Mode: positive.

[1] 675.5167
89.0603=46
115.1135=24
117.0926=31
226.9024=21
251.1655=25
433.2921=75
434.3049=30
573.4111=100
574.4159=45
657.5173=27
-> Best ion formula, uncertain: C39H72NaO7+. This ion alone may not settle the call. (p = 0.87). Eluted at 6.8 min.
Peak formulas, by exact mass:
  251.1655 C15H23O3+
  433.2921 C24H42NaO5+
  573.4111 C33H58NaO6+ (C6H14O lost)

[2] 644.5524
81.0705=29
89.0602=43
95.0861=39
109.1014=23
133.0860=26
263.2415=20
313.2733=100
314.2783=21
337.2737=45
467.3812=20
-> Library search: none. Formula: undetermined. Small ions: 133.0860 C6H13O3+, 109.1014 C8H13+, 95.0861 C7H11+, 89.0602 C4H9O2+, 81.0705 C6H9+. Eluted at 7.0 min.

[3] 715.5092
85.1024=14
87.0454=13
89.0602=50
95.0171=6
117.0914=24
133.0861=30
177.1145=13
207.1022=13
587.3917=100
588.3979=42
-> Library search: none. Formula candidates: C38H71N2O10+ (score 0.13, explains 72%). Small ions: 133.0861 C6H13O3+, 117.0914 C6H13O2+, 89.0602 C4H9O2+. Eluted at 7.0 min.

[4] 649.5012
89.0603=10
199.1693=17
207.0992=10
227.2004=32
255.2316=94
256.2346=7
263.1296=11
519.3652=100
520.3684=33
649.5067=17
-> Best ion formula, uncertain: C37H70NaO7+. A better scan would help confirm this. (p = 0.75). Eluted at 7.0 min.
Peak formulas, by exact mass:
  199.1693 C12H23O2+
  207.0992 C10H16NaO3+
  227.2004 C14H27O2+
  255.2316 C16H31O2+
  519.3652 C29H52NaO6+ (C8H18O lost)
  649.5067 C37H70NaO7+ (precursor)

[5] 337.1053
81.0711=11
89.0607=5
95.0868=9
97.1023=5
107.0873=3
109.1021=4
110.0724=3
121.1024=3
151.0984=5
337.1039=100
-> Best ion formula, uncertain: C18H18NaO5+. A better scan would help confirm this. Eluted at 7.0 min.

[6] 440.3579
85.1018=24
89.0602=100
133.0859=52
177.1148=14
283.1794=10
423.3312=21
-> [M+NH4]+ of C22H46O7; a weak lead is CCCCCCCCCCOCCOCCOCCOCCOCCOCCO or something close to it. Class: Organooxygen compounds. (p = 0.51). Eluted at 7.0 min.
Possible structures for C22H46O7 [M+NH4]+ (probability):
  CCCCCCCCCCOCCOCCOCCOCCOCCOCCO: 0.32
  CC(C)CCCCCCCOCCOCCOCCOCCOCCOCCO: 0.06
  something else: 0.62
Peak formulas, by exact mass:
  85.1018 C6H13+
  89.0602 C4H9O2+
  133.0859 C6H13O3+
  177.1148 C11H15NO+•
  423.3312 C22H47O7+ (NH3 lost)

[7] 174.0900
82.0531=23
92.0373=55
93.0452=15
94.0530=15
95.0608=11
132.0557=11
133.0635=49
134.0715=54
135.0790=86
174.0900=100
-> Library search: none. Formula: undetermined. Small ions: 134.0715 C7H8N3+, 132.0557 C7H6N3+. Eluted at 7.0 min.

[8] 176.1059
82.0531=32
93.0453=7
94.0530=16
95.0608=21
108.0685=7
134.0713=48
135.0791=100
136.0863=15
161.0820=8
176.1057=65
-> Best ion formula, uncertain: C11H14NO+. A better scan would help confirm this. Eluted at 6.9 min.

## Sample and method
Source given for the study: environmental samples
Acquired on: Q-Exactive
Preparation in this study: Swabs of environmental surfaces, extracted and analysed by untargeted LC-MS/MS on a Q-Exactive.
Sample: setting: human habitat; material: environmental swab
Data set: MS Human Habitat Group 2
Repository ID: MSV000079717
